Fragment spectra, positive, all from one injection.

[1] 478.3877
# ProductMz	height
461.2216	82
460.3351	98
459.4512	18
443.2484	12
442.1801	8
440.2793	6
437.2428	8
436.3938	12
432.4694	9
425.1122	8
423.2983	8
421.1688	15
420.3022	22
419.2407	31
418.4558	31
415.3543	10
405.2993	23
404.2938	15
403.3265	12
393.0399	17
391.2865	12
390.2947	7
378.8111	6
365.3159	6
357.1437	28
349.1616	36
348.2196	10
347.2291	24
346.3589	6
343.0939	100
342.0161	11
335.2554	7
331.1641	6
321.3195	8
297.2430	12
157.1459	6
Ion formula C29H52NO4+; adduct and structure open. A better scan would help confirm this. Much of the strong signal is not assigned to this ion. RT = 1823 s

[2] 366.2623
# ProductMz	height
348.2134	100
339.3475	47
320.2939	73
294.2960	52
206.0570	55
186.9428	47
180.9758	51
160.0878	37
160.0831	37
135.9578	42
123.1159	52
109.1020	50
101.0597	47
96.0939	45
Tentative composition C21H36NO4+. A better scan would help confirm this. RT = 1823 s

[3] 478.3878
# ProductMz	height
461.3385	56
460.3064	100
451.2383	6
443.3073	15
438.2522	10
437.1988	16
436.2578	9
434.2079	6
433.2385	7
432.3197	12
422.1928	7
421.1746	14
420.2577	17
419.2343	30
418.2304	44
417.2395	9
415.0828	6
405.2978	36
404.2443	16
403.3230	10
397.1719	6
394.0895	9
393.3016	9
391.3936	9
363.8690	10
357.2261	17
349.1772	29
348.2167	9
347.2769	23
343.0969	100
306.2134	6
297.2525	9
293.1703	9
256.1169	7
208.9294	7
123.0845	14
Tentative composition C29H52NO4+. Much of the strong signal is not assigned to this ion. RT = 1837 s

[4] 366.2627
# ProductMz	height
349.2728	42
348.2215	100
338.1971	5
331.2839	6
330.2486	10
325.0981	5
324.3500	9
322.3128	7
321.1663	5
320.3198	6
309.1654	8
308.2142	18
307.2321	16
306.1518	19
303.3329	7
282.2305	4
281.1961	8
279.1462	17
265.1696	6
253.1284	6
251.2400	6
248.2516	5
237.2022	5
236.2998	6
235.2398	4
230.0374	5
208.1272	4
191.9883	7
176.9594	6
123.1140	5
Tentative composition C21H36NO4+. Much of the strong signal is not assigned to this ion. RT = 1838 s

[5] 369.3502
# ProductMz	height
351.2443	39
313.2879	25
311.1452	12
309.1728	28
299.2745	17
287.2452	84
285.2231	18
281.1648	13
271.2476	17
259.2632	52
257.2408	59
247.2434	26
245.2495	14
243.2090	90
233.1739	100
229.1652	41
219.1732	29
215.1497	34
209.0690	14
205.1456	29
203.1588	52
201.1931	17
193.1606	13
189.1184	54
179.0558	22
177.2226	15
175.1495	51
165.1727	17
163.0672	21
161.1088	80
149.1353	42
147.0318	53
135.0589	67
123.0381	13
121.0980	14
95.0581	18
Tentative composition C27H45+. A better scan would help confirm this. Much of the strong signal is not assigned to this ion. RT = 1839 s

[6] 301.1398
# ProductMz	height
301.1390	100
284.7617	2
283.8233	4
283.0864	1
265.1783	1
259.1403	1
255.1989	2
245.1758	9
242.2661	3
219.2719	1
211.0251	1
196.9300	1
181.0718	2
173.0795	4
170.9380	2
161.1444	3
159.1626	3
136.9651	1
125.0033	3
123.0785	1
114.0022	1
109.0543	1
Tentative composition C16H22NaO4+. A better scan would help confirm this. RT = 1841 s

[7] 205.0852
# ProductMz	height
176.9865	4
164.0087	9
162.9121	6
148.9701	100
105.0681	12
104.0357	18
Tentative composition C12H13O3+. A better scan would help confirm this. Much of the strong signal is not assigned to this ion. RT = 1842 s

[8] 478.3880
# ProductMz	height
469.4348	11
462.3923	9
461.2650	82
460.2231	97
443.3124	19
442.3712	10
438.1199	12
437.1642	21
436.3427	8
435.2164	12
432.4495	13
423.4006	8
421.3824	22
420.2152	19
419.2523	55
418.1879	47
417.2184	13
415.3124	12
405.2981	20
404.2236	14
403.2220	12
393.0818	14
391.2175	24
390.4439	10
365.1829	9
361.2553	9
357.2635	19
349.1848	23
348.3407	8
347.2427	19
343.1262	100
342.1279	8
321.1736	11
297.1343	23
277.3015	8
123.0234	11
Tentative composition C29H52NO4+. A better scan would help confirm this. Much of the strong signal is not assigned to this ion. RT = 1849 s

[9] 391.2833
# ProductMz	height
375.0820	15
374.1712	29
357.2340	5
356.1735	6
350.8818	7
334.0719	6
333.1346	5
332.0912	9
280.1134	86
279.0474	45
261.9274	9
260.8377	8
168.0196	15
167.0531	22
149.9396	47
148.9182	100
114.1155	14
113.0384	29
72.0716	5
Tentative composition C24H39O4+. Much of the strong signal is not assigned to this ion. RT = 1850 s

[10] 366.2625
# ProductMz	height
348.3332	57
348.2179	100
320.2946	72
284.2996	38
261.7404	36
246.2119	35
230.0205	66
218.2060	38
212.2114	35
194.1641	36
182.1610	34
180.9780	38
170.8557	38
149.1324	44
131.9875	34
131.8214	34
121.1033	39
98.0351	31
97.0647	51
Tentative composition C21H36NO4+. A better scan would help confirm this. RT = 1850 s

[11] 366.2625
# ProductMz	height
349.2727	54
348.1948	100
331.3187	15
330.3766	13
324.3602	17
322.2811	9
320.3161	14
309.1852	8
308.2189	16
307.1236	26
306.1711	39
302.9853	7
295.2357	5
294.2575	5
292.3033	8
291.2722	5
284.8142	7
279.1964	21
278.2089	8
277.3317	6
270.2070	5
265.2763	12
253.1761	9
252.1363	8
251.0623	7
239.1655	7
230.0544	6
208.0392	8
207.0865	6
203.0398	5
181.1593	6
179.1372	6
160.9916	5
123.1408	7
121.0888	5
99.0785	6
Tentative composition C21H36NO4+. Much of the strong signal is not assigned to this ion. RT = 1851 s

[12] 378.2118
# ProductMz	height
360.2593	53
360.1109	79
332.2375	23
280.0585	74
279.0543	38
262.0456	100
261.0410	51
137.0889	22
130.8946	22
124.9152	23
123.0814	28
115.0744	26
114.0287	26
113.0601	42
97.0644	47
Tentative composition C17H32NO8+. A better scan would help confirm this. RT = 1851 s

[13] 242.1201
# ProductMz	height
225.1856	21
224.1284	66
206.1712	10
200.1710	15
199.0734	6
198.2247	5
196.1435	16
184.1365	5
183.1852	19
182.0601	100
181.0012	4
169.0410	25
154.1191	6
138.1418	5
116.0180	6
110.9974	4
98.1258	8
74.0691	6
Tentative composition C12H20NO2S+. A better scan would help confirm this. Much of the strong signal is not assigned to this ion. RT = 1857 s

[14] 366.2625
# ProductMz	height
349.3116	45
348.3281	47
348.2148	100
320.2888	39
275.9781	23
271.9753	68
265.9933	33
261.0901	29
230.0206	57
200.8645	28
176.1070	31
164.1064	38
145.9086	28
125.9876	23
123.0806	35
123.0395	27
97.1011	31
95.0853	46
Tentative composition C21H36NO4+. A better scan would help confirm this. RT = 1863 s

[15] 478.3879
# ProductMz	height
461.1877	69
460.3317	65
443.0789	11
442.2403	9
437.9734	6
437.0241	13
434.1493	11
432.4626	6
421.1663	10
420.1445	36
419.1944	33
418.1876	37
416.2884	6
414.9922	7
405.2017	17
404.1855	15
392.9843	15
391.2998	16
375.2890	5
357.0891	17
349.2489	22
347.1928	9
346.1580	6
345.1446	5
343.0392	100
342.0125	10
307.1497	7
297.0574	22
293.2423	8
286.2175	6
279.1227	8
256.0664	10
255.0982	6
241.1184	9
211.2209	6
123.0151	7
Tentative composition C29H52NO4+. Much of the strong signal is not assigned to this ion. RT = 1875 s

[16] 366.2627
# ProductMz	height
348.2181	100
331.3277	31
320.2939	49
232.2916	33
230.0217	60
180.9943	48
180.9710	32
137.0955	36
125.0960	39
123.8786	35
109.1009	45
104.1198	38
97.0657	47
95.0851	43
Tentative composition C21H36NO4+. RT = 1876 s

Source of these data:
Instrument: LTQ Velos ETD
Method: LC-MS/MS lipidomics positive mode
Run type: pooled QC
Study: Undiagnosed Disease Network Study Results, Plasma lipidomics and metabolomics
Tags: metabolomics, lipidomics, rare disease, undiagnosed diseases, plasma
